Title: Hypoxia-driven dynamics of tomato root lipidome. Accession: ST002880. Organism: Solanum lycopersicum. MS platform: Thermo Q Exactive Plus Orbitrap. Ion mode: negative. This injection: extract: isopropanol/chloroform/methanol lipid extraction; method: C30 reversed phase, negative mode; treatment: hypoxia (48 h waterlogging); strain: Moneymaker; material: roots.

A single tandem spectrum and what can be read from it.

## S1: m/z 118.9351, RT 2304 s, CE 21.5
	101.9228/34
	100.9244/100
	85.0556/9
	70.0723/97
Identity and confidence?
Reads as inorganic or metal-containing ion. Confidence 0.80. The spectrum may be mixed.
